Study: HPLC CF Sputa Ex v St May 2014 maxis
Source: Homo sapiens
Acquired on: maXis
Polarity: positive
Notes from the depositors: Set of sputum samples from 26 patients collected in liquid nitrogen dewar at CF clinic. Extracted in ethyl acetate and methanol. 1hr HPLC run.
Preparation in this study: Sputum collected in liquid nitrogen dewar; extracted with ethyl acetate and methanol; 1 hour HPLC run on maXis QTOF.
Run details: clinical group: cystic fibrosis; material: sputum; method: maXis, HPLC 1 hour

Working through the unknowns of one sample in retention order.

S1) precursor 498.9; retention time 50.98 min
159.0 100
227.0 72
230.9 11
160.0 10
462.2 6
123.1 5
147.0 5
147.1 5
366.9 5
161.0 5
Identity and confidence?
Likely inorganic or metal-containing ion.

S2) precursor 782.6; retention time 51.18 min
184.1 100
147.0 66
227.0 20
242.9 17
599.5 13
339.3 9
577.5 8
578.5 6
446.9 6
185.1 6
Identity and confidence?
Probably PC 36:4, C44H80NO8P, as [M+H]+.

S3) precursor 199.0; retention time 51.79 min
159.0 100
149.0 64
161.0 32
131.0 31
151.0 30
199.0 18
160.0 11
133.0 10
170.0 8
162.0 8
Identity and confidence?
Likely inorganic or metal-containing ion.

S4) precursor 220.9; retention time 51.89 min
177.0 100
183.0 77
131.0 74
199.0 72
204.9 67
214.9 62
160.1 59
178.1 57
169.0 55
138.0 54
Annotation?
Likely inorganic or metal-containing ion.

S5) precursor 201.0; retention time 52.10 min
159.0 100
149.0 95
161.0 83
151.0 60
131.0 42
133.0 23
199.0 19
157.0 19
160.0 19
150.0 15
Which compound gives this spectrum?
Likely inorganic or metal-containing ion.

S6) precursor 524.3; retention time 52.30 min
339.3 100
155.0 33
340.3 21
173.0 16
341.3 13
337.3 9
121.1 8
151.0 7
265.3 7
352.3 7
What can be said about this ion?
Tentative composition C24H47NO9P+.

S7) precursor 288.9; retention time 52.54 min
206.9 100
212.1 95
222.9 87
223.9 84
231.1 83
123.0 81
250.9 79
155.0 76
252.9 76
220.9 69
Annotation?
Likely inorganic or metal-containing ion.

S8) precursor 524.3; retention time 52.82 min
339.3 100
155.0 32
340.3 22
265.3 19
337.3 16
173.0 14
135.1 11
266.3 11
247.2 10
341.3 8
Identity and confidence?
Tentative composition C24H47NO9P+.

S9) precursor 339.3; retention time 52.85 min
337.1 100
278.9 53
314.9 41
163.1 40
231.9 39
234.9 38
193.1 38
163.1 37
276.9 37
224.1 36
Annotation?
Tentative composition C21H39O3+. May be an in-source fragment.

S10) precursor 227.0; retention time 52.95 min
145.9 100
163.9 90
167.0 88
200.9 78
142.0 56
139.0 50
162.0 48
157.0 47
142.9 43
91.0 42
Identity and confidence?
Likely inorganic or metal-containing ion.

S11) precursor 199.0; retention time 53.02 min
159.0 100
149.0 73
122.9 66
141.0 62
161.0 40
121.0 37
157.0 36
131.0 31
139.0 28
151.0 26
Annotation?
Likely inorganic or metal-containing ion.

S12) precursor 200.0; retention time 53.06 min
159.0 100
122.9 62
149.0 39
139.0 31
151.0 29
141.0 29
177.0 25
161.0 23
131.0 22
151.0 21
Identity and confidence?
Likely inorganic or metal-containing ion.

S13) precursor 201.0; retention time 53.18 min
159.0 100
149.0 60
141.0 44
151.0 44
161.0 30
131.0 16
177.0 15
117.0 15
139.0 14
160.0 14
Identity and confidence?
Likely inorganic or metal-containing ion.

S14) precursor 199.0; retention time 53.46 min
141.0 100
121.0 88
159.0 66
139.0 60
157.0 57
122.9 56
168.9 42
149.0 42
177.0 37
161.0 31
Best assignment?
Likely inorganic or metal-containing ion.

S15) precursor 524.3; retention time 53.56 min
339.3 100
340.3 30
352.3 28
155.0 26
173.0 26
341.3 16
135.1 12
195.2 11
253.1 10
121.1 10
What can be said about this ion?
Tentative composition C24H47NO9P+.
